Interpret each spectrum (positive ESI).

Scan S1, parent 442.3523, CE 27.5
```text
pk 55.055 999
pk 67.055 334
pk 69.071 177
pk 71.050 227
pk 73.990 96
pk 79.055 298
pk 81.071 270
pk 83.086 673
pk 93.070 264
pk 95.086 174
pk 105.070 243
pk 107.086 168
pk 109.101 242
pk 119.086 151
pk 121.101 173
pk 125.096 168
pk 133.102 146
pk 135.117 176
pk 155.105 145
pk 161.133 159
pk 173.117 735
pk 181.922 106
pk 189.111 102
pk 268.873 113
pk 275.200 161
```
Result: Ion formula probably C25H48NO5+.
Peak formulas, by exact mass: 189.111: C9H17O4+; 173.117: C9H17O3+; 161.133: C12H17+; 135.117: C10H15+; 133.102: C10H13+; 125.096: C8H13O+; 121.101: C9H13+; 119.086: C9H11+; 109.101: C8H13+; 107.086: C8H11+; 105.070: C8H9+; 95.086: C7H11+; 93.070: C7H9+; 83.086: C6H11+; 81.071: C6H9+; 79.055: C6H7+; 71.050: C4H7O+; 69.071: C5H9+; 67.055: C5H7+; 55.055: C4H7+

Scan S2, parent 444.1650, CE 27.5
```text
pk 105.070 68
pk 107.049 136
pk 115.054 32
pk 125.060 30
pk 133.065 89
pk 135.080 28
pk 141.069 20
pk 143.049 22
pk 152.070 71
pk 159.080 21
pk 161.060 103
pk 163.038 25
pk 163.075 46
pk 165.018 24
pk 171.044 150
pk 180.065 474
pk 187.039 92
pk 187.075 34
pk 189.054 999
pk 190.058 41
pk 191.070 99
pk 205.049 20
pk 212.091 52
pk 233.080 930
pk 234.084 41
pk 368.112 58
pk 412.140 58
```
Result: Ion formula probably C23H26NO8+.
Peak formulas, by exact mass: 412.140: C22H22NO7+ loss of CH4O; 368.112: C20H18NO6+ loss of C3H8O2; 233.080: C13H13O4+; 212.091: C10H14NO4+; 191.070: C11H11O3+; 189.054: C11H9O3+; 187.039: C11H7O3+; 180.065: C9H10NO3+; 171.044: C11H7O2+; 163.075: C10H11O2+; 161.060: C10H9O2+; 152.070: C8H10NO2+; 133.065: C9H9O+; 107.049: C7H7O+; 105.070: C8H9+

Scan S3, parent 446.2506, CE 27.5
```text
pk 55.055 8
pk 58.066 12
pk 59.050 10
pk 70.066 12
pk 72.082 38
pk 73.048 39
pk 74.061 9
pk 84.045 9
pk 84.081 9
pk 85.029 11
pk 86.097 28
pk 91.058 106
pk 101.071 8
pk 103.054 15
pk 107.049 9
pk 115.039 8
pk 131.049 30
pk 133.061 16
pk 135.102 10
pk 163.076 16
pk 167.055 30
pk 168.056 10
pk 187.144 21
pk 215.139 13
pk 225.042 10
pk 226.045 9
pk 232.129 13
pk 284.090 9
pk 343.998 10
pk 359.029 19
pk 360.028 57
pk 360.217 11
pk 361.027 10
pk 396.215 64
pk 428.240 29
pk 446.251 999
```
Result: Ion formula probably C23H37NNaO6+.
Peak formulas, by exact mass: 446.251: C23H37NNaO6+ precursor; 428.240: C23H35NNaO5+ loss of H2O; 360.217: C21H30NO4+ loss of C2H7NaO2; 167.055: C5H11O6+; 163.076: C10H11O2+; 135.102: C6H15O3+; 131.049: C9H7O+; 115.039: C5H7O3+; 107.049: C7H7O+; 103.054: C8H7+; 86.097: C5H12N+; 85.029: C4H5O2+; 84.081: C5H10N+; 84.045: C4H6NO+; 74.061: C3H8NO+; 72.082: C4H10N+; 70.066: C4H8N+; 59.050: C3H7O+; 58.066: C3H8N+; 55.055: C4H7+

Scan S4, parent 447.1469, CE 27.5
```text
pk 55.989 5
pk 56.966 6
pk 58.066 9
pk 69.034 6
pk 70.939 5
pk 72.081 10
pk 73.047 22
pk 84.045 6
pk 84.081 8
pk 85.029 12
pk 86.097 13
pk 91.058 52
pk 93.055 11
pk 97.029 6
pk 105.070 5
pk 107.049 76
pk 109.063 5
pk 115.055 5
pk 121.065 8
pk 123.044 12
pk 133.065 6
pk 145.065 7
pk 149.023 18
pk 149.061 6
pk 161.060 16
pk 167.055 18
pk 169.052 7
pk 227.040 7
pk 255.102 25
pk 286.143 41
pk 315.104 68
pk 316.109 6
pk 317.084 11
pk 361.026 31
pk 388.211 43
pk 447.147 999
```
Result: Losses from the precursor: C5H8O4 to 315.104. By mass alone: 123.044 C7H7O2+, 121.065 C8H9O+, 115.055 C9H7+, 107.049 C7H7O+, 105.070 C8H9+, 97.029 C5H5O2+, 93.055 C3H9O3+, 86.097 C5H12N+, 85.029 C4H5O2+, 84.081 C5H10N+, 84.045 C4H6NO+, 72.081 C4H10N+, 58.066 C3H8N+. Often a marker: 86.097 (leucine or isoleucine immonium); isomers are possible.

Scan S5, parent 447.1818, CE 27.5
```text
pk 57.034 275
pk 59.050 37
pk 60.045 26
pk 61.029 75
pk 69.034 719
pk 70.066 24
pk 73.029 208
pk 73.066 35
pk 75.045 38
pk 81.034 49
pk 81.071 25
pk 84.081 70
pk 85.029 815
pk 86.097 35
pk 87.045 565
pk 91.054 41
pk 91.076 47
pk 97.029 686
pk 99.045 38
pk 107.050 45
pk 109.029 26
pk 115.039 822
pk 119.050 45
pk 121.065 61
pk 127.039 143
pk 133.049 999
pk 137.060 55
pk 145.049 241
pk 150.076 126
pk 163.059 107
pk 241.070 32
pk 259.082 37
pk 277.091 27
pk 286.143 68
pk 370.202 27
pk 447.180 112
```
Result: By mass alone: 127.039 C6H7O3+, 121.065 C8H9O+, 115.039 C5H7O3+, 97.029 C5H5O2+, 87.045 C4H7O2+, 85.029 C4H5O2+, 84.081 C5H10N+, 73.029 C3H5O2+, 69.034 C4H5O+, 61.029 C2H5O2+, 57.034 C3H5O+.

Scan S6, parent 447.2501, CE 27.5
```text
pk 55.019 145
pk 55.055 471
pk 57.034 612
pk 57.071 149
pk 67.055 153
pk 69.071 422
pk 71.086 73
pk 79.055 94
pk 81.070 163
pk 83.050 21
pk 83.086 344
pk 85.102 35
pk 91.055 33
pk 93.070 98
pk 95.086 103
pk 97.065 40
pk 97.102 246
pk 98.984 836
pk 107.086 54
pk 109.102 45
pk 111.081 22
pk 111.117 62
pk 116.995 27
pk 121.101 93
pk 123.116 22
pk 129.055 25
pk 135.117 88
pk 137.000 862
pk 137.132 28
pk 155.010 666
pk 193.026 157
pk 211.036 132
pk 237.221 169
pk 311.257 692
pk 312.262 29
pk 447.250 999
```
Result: Tentative formulas, best first: C22H40O7P+ 0.32. By mass alone: 135.117 C10H15+, 121.101 C9H13+, 111.117 C8H15+, 109.102 C8H13+, 107.086 C8H11+, 97.102 C7H13+, 95.086 C7H11+, 93.070 C7H9+, 83.086 C6H11+, 81.070 C6H9+, 79.055 C6H7+, 71.086 C5H11+, 69.071 C5H9+, 67.055 C5H7+, 57.071 C4H9+, 57.034 C3H5O+, 55.019 C3H3O+.

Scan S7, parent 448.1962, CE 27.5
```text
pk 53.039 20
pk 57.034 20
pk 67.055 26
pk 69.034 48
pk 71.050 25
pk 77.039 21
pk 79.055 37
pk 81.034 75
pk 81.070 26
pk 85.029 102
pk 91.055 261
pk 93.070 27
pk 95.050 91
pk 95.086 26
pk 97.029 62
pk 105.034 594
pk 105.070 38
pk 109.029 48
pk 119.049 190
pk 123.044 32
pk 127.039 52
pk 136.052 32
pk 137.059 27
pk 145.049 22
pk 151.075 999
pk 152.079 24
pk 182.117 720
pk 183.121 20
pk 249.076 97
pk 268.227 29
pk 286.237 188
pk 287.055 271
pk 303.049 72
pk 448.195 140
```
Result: Ion formula probably C23H30NO8+.
Peak formulas, by exact mass: 448.195: C23H30NO8+ precursor; 303.049: C15H11O7+; 287.055: C15H11O6+; 249.076: C13H13O5+; 182.117: C10H16NO2+; 151.075: C9H11O2+; 127.039: C6H7O3+; 119.049: C8H7O+; 109.029: C6H5O2+; 105.034: C7H5O+; 97.029: C5H5O2+; 95.050: C6H7O+; 91.055: C7H7+; 85.029: C4H5O2+; 81.034: C5H5O+; 69.034: C4H5O+
Ranked candidates for C23H26O8 [M+NH4]+: CC1(C)OC(C(O)COC(=O)c2ccccc2)C(C(O)COC(=O)c2ccccc2)O1: 0.14; something else: 0.86

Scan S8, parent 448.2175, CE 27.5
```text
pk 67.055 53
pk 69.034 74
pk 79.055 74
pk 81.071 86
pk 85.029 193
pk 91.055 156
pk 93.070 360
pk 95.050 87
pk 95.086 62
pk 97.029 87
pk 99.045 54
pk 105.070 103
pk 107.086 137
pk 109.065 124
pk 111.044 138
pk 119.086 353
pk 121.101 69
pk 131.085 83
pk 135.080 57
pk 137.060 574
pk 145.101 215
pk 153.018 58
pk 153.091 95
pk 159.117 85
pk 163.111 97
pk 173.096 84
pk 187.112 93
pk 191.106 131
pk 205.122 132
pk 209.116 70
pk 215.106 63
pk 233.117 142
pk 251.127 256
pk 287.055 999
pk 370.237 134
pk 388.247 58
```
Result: C20H34NO10+; most likely C20H30O10 as [M+NH4]+. No structure assigned.
Peak formulas, by exact mass: 251.127: C14H19O4+; 233.117: C14H17O3+; 215.106: C14H15O2+; 205.122: C13H17O2+; 191.106: C12H15O2+; 187.112: C13H15O+; 173.096: C12H13O+; 163.111: C11H15O+; 159.117: C12H15+; 153.091: C9H13O2+; 153.018: C7H5O4+; 145.101: C11H13+; 137.060: C8H9O2+; 135.080: C9H11O+; 131.085: C10H11+; 121.101: C9H13+; 119.086: C9H11+; 111.044: C6H7O2+; 109.065: C7H9O+; 107.086: C8H11+; 105.070: C8H9+; 99.045: C5H7O2+; 97.029: C5H5O2+; 95.086: C7H11+; 95.050: C6H7O+; 93.070: C7H9+; 91.055: C7H7+; 85.029: C4H5O2+; 81.071: C6H9+; 79.055: C6H7+; 69.034: C4H5O+; 67.055: C5H7+

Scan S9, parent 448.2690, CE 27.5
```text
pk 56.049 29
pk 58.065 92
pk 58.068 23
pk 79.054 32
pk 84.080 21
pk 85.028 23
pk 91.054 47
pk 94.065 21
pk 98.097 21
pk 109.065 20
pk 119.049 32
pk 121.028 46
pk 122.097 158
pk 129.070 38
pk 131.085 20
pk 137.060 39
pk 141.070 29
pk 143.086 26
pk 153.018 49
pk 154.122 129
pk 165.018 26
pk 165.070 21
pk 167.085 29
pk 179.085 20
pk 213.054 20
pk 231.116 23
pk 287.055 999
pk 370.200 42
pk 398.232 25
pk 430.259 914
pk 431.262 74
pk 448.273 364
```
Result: Ion formula probably C25H38NO6+.
Peak formulas, by exact mass: 448.273: C25H38NO6+ precursor; 430.259: C25H36NO5+ loss of H2O; 154.122: C9H16NO+; 153.018: C7H5O4+; 122.097: C8H12N+; 121.028: C7H5O2+; 91.054: C7H7+; 58.065: C3H8N+

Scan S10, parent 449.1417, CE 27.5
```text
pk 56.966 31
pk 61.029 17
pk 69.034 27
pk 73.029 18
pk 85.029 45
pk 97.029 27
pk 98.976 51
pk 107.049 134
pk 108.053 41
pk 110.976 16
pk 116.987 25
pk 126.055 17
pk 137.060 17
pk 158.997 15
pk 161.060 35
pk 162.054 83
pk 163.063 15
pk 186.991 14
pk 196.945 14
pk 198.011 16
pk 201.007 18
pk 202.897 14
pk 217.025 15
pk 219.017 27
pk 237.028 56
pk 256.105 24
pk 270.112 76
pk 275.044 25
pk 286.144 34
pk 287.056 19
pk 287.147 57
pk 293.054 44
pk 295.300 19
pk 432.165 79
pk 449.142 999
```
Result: By mass alone: 137.060 C8H9O2+, 126.055 C6H8NO2+, 107.049 C7H7O+, 97.029 C5H5O2+, 85.029 C4H5O2+, 69.034 C4H5O+.

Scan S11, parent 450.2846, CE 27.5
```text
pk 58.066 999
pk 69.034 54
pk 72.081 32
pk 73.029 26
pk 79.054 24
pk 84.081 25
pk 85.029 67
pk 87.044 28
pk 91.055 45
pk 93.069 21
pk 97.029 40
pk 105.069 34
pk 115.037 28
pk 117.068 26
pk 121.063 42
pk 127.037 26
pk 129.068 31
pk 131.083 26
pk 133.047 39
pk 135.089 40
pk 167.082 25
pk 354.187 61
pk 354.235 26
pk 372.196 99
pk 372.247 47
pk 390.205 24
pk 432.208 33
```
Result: C25H40NO6+; most likely C25H39NO6 as [M+H]+. No structure assigned. Class: Prenol lipids.
Peak formulas, by exact mass: 97.029: C5H5O2+; 91.055: C7H7+; 85.029: C4H5O2+; 69.034: C4H5O+; 58.066: C3H8N+

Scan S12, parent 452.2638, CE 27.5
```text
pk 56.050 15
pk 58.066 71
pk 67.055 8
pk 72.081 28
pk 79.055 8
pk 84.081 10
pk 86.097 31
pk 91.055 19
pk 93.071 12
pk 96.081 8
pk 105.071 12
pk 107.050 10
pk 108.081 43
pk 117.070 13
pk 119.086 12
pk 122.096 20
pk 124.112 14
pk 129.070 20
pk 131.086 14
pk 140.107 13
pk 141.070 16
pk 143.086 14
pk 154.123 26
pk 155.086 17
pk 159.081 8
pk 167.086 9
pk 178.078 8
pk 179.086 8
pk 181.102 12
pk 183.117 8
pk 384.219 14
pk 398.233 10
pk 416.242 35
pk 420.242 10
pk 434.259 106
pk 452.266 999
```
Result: C24H38NO7+; most likely C24H37NO7 as [M+H]+. No structure assigned. Class: Prenol lipids.
Peak formulas, by exact mass: 452.266: C24H38NO7+ precursor; 416.242: C24H34NO5+ loss of 2 H2O; 398.233: C24H32NO4+ loss of 3 H2O; 384.219: C23H30NO4+ loss of CH8O3; 183.117: C14H15+; 181.102: C14H13+; 179.086: C14H11+; 167.086: C13H11+; 159.081: C11H11O+; 155.086: C12H11+; 154.123: C9H16NO+; 143.086: C11H11+; 141.070: C11H9+; 140.107: C8H14NO+; 131.086: C10H11+; 129.070: C10H9+; 124.112: C8H14N+; 122.096: C8H12N+; 119.086: C9H11+; 117.070: C9H9+; 108.081: C7H10N+; 107.050: C7H7O+; 105.071: C8H9+; 96.081: C6H10N+; 93.071: C7H9+; 91.055: C7H7+; 86.097: C5H12N+; 84.081: C5H10N+; 79.055: C6H7+; 72.081: C4H10N+; 67.055: C5H7+; 58.066: C3H8N+; 56.050: C3H6N+

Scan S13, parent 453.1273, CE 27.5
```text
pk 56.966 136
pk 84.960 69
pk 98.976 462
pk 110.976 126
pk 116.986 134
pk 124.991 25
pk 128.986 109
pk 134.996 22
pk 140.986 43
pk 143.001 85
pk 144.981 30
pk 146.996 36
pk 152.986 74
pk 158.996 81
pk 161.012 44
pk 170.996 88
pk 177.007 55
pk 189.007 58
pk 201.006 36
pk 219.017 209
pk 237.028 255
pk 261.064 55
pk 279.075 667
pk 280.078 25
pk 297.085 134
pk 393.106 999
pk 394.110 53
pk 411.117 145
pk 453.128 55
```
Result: Likely calcium adduct ion: CaC16H29O12+.

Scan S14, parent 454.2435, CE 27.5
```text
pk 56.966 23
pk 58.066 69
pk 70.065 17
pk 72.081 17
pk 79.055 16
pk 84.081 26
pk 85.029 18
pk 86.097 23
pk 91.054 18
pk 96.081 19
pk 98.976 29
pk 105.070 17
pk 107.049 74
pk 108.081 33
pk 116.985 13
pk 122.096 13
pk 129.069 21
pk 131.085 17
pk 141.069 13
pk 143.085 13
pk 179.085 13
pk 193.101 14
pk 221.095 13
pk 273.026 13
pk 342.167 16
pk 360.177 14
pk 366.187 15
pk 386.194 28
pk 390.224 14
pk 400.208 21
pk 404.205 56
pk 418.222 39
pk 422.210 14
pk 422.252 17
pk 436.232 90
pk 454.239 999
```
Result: Losses from the precursor: 2 H2O to 418.222. By mass alone: 131.085 C10H11+, 129.069 C10H9+, 122.096 C8H12N+, 108.081 C7H10N+, 107.049 C7H7O+, 105.070 C8H9+, 96.081 C6H10N+, 91.054 C7H7+, 86.097 C5H12N+, 85.029 C4H5O2+, 84.081 C5H10N+, 79.055 C6H7+, 72.081 C4H10N+, 70.065 C4H8N+. Often a marker: 91.054 (benzyl or tropylium), 86.097 (leucine or isoleucine immonium), 84.081 (lysine or pipecolate immonium); isomers are possible.

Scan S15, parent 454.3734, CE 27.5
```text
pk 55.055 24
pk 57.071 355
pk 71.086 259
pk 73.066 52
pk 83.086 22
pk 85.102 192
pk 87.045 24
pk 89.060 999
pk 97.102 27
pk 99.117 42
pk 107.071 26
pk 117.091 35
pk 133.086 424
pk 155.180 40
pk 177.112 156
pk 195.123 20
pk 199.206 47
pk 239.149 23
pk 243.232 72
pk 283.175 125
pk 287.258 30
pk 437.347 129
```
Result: Tentatively CCCCCCCCCCCOCCOCCOCCOCCOCCOCCO or a related isomer (C23H48O7, [M+NH4]+). Class: Organooxygen compounds.
Peak formulas, by exact mass: 437.347: C23H49O7+ loss of NH3; 283.175: C12H27O7+; 243.232: C15H31O2+; 199.206: C13H27O+; 177.112: C8H17O4+; 155.180: C11H23+; 133.086: C6H13O3+; 99.117: C7H15+; 89.060: C4H9O2+; 85.102: C6H13+; 73.066: C4H9O+; 71.086: C5H11+; 57.071: C4H9+
Ranked candidates for C23H48O7 [M+NH4]+: CCCCCCCCCCCOCCOCCOCCOCCOCCOCCO: 0.67; something else: 0.33

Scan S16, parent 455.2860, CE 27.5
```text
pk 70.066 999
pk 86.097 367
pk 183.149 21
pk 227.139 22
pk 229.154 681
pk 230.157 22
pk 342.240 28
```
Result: Ion formula probably C22H39N4O6+.
Peak formulas, by exact mass: 229.154: C11H21N2O3+; 86.097: C5H12N+; 70.066: C4H8N+
Ranked candidates for C22H38N4O6 [M+H]+: CCC(C)C(N)C(=O)N1CCCC1C(=O)N1CC(O)CC1C(=O)NC(C(=O)O)C(C)CC (in silico): 0.14; something else: 0.86

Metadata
Species named by the depositors: Aconitum carmichaelii
Acquired on: Q Exactive
Study: Reference metabolome of Aconitum carmichaelii, several tissues, redundant spectra removed
